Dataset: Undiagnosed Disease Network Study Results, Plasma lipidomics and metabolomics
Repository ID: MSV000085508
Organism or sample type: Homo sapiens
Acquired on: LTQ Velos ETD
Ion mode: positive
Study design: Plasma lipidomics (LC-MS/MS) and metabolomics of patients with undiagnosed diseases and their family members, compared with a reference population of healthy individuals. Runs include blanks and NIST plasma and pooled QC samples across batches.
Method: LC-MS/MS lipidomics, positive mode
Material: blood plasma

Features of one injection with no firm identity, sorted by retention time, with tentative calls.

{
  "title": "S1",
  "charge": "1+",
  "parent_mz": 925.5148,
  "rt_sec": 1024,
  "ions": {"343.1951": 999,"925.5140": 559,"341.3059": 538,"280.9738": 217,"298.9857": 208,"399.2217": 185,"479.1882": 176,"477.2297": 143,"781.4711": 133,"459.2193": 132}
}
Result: Ion formula probably C48H77O17+. A better scan would help confirm this.
Peak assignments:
- m/z 925.5140 C48H77O17+ (precursor)
- m/z 781.4711 C42H69O13+
- m/z 477.2297 C29H33O6+
- m/z 459.2193 C29H31O5+
- m/z 399.2217 C17H35O10+
- m/z 343.1951 C14H31O9+
- m/z 341.3059 C21H41O3+

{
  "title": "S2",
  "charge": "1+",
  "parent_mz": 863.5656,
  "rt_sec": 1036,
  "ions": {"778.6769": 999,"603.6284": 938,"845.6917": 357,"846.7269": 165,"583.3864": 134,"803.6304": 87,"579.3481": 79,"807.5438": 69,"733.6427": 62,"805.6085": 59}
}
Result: Ion formula probably C45H84O13P+. A better scan would help confirm this. Much of the strong signal is not assigned to this ion.

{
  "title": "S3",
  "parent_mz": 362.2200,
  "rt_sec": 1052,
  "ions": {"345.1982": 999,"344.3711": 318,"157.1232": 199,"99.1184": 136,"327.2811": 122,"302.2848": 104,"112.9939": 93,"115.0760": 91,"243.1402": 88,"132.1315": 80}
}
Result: Small ions: 157.1232 C9H17O2+, 115.0760 C6H11O2+. No formula scored well. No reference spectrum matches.

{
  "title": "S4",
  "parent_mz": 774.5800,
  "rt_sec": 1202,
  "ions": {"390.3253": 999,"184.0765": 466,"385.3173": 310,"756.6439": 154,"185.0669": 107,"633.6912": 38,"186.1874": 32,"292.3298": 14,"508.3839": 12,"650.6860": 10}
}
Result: Ion formula probably C46H81NO6P+.
Peak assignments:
- m/z 184.0765 C12H10NO+

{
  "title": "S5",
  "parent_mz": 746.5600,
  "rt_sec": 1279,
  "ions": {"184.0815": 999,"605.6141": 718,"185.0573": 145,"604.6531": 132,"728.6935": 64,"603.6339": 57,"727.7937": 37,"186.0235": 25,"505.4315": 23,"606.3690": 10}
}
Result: Candidate ion formulas, none certain: C41H82NO6P2+ (score 0.28, explains 69%). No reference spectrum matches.

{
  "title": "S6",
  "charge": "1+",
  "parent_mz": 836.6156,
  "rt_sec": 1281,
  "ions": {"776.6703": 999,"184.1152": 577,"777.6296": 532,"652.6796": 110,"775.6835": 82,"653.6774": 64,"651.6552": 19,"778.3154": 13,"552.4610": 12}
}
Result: Ion formula probably C48H87NO8P+. Much of the strong signal is not assigned to this ion.

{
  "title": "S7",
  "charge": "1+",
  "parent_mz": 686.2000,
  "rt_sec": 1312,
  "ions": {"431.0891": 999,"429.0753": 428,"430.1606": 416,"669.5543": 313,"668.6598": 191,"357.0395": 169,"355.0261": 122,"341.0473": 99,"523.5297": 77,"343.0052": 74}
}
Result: Likely siloxane background ion. A better scan would help confirm this.

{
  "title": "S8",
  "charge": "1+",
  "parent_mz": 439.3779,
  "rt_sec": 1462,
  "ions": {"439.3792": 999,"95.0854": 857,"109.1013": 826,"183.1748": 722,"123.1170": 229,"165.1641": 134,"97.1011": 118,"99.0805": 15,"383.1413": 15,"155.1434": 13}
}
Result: Ion formula probably C27H51O4+. Class: Glycerolipids.
Peak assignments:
- m/z 439.3792 C27H51O4+ (precursor)
- m/z 183.1748 C12H23O+
- m/z 165.1641 C12H21+
- m/z 123.1170 C9H15+
- m/z 109.1013 C8H13+
- m/z 97.1011 C7H13+
- m/z 95.0854 C7H11+

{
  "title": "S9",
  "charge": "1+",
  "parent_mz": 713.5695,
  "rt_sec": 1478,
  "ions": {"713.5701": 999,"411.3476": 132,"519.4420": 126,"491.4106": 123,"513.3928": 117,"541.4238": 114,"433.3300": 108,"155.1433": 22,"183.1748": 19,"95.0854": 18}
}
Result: Ion formula probably C43H78NaO6+.
Peak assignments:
- m/z 713.5701 C43H78NaO6+ (precursor)
- m/z 541.4238 C33H58NaO4+
- m/z 519.4420 C33H59O4+
- m/z 513.3928 C31H54NaO4+
- m/z 491.4106 C31H55O4+
- m/z 411.3476 C25H47O4+
- m/z 183.1748 C12H23O+
- m/z 155.1433 C10H19O+
- m/z 95.0854 C7H11+

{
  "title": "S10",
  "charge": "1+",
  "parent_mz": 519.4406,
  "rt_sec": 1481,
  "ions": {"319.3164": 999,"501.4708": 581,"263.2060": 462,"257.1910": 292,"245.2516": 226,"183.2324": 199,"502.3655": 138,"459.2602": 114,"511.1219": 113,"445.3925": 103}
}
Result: The ion is C33H59O4+. A better scan would help confirm this.

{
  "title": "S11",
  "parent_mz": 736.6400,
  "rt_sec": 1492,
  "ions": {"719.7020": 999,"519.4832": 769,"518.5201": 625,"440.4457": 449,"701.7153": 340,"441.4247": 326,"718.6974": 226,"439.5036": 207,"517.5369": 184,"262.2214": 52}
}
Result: Ion formula probably C45H84NO6+. What was isolated is the M+2 isotope of that ion.

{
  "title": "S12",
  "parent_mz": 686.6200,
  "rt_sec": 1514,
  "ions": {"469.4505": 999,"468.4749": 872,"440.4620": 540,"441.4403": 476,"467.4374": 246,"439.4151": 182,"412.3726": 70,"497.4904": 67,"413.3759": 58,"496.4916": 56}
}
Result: Ion formula probably C41H82NO6+. What was isolated is the M+2 isotope of that ion.

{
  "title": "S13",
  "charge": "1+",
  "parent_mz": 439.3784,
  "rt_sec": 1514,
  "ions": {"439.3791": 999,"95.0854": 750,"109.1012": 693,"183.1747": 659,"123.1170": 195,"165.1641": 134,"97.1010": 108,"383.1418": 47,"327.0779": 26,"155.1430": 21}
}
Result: Ion formula probably C27H51O4+. Class: Glycerolipids.
Peak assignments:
- m/z 439.3791 C27H51O4+ (precursor)
- m/z 183.1747 C12H23O+
- m/z 165.1641 C12H21+
- m/z 123.1170 C9H15+
- m/z 109.1012 C8H13+
- m/z 97.1010 C7H13+
- m/z 95.0854 C7H11+

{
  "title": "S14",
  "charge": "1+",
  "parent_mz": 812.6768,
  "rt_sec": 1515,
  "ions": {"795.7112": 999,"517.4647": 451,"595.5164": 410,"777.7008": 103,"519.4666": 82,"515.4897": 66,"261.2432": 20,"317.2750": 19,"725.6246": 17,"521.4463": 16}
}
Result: Ion formula probably C51H90NO6+. Much of the strong signal is not assigned to this ion.

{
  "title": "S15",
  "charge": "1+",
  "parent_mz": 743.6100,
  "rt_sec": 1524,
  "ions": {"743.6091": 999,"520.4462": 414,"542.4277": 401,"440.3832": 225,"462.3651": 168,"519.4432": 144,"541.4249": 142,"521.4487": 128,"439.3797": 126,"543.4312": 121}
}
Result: No formula scored well. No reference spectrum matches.

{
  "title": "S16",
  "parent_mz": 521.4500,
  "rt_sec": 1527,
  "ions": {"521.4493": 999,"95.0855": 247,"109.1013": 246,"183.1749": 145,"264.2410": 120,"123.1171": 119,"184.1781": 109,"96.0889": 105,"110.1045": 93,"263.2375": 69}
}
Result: Small ions: 123.1171 C9H15+, 109.1013 C8H13+, 95.0855 C7H11+. No formula scored well. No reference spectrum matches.

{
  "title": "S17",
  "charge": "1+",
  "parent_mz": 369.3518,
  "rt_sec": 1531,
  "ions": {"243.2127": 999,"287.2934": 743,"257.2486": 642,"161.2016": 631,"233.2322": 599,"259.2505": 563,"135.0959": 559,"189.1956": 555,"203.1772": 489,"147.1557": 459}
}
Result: Ion formula probably C27H45+. A better scan would help confirm this. Much of the strong signal is not assigned to this ion.

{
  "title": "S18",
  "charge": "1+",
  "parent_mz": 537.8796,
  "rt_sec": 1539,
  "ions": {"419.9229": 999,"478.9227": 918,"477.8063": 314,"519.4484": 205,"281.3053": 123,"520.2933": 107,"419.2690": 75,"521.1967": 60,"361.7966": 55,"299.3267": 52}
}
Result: Likely inorganic or metal-containing ion.

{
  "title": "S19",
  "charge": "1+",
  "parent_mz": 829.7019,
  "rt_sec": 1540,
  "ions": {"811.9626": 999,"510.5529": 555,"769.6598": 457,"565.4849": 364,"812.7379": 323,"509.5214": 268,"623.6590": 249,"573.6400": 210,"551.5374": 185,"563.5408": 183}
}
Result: Ion formula probably C51H93N2O6+. This ion alone may not settle the call.

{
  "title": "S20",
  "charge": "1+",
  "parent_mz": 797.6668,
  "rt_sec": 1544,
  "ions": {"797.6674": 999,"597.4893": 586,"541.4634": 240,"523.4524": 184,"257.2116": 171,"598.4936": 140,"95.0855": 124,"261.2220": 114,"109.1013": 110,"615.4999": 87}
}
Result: Small ions: 109.1013 C8H13+, 95.0855 C7H11+. No formula scored well. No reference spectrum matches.

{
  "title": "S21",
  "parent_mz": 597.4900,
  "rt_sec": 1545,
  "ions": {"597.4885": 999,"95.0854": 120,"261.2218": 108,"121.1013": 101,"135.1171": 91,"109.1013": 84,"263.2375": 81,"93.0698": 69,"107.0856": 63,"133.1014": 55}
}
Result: Ion C39H65O4+, likely [M+H-H2O]+ of C39H66O5; structure open. Class: Glycerolipids.
Peak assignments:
- m/z 597.4885 C39H65O4+ (precursor)
- m/z 263.2375 C18H31O+
- m/z 261.2218 C18H29O+
- m/z 135.1171 C10H15+
- m/z 133.1014 C10H13+
- m/z 121.1013 C9H13+
- m/z 109.1013 C8H13+
- m/z 107.0856 C8H11+
- m/z 95.0854 C7H11+
- m/z 93.0698 C7H9+

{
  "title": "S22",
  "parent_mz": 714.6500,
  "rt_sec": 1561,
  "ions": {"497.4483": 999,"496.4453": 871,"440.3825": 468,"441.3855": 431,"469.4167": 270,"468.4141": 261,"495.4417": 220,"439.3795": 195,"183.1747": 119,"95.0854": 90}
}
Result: Ion formula probably C43H86NO6+. What was isolated is the M+2 isotope of that ion.

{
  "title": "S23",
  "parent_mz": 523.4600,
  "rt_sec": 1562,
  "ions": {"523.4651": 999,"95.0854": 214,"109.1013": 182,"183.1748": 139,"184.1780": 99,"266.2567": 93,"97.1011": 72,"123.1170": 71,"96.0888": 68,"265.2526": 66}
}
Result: Small ions: 123.1170 C9H15+, 109.1013 C8H13+, 97.1011 C7H13+, 95.0854 C7H11+. No formula scored well. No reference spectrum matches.

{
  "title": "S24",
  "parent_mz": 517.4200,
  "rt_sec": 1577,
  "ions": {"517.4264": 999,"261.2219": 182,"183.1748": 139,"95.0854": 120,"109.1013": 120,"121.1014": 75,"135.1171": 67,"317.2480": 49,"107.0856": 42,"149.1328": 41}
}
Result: Small ions: 149.1328 C11H17+, 135.1171 C10H15+, 121.1014 C9H13+, 109.1013 C8H13+, 107.0856 C8H11+, 95.0854 C7H11+. Candidate ion formulas, none certain: C28H57N2O6+ (score 0.32, explains 95%). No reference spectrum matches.

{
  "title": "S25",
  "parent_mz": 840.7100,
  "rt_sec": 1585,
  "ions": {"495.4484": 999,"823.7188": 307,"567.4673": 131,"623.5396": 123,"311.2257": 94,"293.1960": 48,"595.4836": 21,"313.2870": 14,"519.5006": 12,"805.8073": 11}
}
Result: Ion formula probably C53H94NO6+.

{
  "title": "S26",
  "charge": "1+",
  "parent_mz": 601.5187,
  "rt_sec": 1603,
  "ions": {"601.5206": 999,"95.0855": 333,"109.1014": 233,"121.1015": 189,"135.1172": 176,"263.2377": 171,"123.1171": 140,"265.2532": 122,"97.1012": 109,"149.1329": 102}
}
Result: Ion formula probably C39H69O4+.
Peak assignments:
- m/z 601.5206 C39H69O4+ (precursor)
- m/z 265.2532 C18H33O+
- m/z 263.2377 C18H31O+
- m/z 149.1329 C11H17+
- m/z 135.1172 C10H15+
- m/z 123.1171 C9H15+
- m/z 121.1015 C9H13+
- m/z 109.1014 C8H13+
- m/z 97.1012 C7H13+
- m/z 95.0855 C7H11+

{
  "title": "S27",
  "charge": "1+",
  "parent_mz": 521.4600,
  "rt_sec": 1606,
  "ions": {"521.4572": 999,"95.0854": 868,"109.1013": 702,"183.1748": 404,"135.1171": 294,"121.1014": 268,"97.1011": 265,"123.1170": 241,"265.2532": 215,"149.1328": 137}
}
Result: Small ions: 149.1328 C11H17+, 135.1171 C10H15+, 123.1170 C9H15+, 121.1014 C9H13+, 109.1013 C8H13+, 97.1011 C7H13+, 95.0854 C7H11+. No formula scored well. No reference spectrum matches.

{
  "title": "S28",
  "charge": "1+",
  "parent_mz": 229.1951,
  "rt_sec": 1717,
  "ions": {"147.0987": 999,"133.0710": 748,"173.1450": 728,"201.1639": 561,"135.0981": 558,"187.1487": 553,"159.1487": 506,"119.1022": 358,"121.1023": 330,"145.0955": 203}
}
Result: Losses from the precursor: C2H4 to 201.1639, C3H6 to 187.1487. No formula scored well. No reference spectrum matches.

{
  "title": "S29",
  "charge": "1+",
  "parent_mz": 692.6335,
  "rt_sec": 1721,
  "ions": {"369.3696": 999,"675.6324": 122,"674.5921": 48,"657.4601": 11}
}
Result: Ion formula probably C47H82NO2+.

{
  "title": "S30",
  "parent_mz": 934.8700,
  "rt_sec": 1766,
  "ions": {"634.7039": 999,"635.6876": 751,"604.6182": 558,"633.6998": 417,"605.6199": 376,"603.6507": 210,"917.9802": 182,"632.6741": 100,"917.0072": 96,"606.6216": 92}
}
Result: Ion formula probably C59H114NO6+. What was isolated is the M+2 isotope of that ion.
